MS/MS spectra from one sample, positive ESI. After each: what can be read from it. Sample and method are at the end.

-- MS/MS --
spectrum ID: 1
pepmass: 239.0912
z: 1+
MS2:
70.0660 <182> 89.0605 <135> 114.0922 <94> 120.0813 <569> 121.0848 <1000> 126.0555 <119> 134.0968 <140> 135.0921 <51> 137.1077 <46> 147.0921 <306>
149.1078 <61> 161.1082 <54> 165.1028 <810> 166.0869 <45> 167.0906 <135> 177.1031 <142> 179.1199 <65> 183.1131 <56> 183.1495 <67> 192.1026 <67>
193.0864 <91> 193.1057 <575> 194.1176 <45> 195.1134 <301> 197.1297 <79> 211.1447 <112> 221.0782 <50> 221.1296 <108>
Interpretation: Fragments with one fitting formula: 165.1028 C9H13N2O+, 147.0921 C9H11N2+, 135.0921 C8H11N2+, 134.0968 C9H12N+, 120.0813 C8H10N+, 89.0605 C4H9O2+, 70.0660 C4H8N+. Commonly read as 120.0813 (phenylalanine immonium), 70.0660 (proline immonium), though other structures fit. No formula scored well. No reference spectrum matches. Retention 532 s.

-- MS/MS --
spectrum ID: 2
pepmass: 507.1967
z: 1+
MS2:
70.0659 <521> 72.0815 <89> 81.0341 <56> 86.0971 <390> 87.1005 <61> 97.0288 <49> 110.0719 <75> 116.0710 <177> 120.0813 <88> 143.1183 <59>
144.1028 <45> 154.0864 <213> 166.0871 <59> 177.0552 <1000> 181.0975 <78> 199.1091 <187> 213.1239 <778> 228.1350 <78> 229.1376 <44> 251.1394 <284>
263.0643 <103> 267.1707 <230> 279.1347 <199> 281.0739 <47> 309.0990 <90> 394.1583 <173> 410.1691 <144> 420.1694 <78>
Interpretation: Ion formula probably C24H31N2O10+. Retention 532 s.
Annotated peaks: 410.1691 = C19H26N2O8+•; 309.0990 = C15H17O7+ (loss of C9H14N2O3); 279.1347 = C14H19N2O4+; 267.1707 = C14H23N2O3+; 263.0643 = C9H13NO8+•; 251.1394 = C13H19N2O3+; 213.1239 = C10H17N2O3+; 199.1091 = C9H15N2O3+; 181.0975 = C9H13N2O2+; 177.0552 = C10H9O3+; 166.0871 = C9H12NO2+; 154.0864 = C8H12NO2+; 144.1028 = C7H14NO2+; 143.1183 = C7H15N2O+; 120.0813 = C8H10N+; 116.0710 = C5H10NO2+; 97.0288 = C5H5O2+; 86.0971 = C5H12N+; 81.0341 = C5H5O+; 72.0815 = C4H10N+; 70.0659 = C4H8N+

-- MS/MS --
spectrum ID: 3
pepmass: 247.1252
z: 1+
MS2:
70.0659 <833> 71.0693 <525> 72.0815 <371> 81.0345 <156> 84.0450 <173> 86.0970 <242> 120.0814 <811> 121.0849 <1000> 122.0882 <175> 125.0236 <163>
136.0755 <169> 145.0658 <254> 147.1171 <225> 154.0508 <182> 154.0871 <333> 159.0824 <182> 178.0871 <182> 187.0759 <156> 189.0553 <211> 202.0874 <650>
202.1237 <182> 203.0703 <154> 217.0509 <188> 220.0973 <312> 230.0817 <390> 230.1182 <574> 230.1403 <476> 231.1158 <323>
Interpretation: Fragments with one fitting formula: 147.1171 C11H15+, 120.0814 C8H10N+, 86.0970 C5H12N+, 72.0815 C4H10N+, 70.0659 C4H8N+. Commonly read as 120.0814 (phenylalanine immonium), 86.0970 (leucine or isoleucine immonium), 70.0659 (proline immonium), though other structures fit. No formula scored well. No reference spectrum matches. Retention 532 s.

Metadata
Source given for the study: cereal vinegar sediment (food)
MS platform: Q Exactive HF-X
Method: positive mode, HSS T3, Q Exactive HF-X
Material: cereal vinegar sediment
Extract: 80% methanol
Dataset: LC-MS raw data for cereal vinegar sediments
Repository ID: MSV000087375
